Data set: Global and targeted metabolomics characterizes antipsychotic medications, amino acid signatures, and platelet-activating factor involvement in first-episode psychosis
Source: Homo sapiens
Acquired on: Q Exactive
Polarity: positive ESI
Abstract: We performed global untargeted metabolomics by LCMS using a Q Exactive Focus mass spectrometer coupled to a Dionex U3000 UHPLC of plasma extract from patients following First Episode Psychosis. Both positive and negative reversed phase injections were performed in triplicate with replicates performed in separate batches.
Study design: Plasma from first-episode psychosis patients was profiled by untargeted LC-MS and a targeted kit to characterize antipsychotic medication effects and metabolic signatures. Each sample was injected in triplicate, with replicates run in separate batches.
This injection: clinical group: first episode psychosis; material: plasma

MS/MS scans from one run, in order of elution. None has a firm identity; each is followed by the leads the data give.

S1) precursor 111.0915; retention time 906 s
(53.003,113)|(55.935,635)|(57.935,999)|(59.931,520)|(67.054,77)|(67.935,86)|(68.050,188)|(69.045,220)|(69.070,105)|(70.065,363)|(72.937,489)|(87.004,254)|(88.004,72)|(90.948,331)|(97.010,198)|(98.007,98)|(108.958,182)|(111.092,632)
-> Reads as inorganic or metal-containing ion.

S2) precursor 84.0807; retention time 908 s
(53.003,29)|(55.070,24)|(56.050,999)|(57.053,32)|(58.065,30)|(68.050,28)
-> Ion formula probably C5H10N+. May be an in-source fragment.
Assigned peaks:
  56.050 C3H6N+ loss of C2H4

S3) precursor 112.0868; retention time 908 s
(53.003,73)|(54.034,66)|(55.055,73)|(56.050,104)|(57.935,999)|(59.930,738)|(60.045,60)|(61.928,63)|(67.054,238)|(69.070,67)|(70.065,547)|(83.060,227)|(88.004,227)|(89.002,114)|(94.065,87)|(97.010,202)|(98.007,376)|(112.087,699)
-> Likely formula C5H9N3 ([M+H]+, ion C5H10N3+). Some main peaks are unassigned, so the spectrum may be mixed.

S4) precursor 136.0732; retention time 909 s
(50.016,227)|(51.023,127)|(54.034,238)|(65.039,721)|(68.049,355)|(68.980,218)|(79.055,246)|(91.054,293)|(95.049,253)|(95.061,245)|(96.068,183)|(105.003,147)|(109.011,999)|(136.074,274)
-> Low-mass fragments fit 95.061 C5H7N2+, 68.049 C4H6N+, 54.034 C3H4N+.

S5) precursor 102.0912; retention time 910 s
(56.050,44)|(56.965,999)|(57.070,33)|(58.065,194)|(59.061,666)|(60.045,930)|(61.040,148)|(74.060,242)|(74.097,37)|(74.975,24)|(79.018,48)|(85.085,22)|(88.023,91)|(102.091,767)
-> Ion formula C5H12NO+; adduct and structure open.

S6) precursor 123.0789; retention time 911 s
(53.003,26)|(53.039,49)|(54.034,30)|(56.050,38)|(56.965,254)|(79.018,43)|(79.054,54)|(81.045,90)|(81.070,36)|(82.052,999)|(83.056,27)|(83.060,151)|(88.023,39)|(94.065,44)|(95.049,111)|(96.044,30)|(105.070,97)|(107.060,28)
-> Low-mass fragments fit 105.070 C8H9+, 95.049 C6H7O+, 83.060 C4H7N2+, 81.045 C4H5N2+, 79.054 C6H7+.

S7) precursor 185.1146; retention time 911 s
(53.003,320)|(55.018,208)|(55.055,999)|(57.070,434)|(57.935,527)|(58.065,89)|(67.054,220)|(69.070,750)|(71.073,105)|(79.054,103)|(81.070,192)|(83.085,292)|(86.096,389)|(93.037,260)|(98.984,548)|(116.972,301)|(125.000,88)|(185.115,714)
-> Low-mass fragments fit 57.070 C4H9+.

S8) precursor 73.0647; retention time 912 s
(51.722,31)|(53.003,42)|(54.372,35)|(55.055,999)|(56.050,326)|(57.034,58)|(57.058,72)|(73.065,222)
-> Likely formula C4H8O ([M+H]+, ion C4H9O+). A better scan would help confirm this.
Assigned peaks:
  55.055 C4H7+ loss of H2O
  57.034 C3H5O+ loss of CH4
  73.065 precursor
Structure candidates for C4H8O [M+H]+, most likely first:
  Butanone, CCC(C)=O (29%)
  2-methylpropanal, CC(C)C=O (8%)
  3-Buten-1-ol, C=CCCO (6%)
  Cyclobutanol, OC1CCC1 (5%)
  something else (52%)
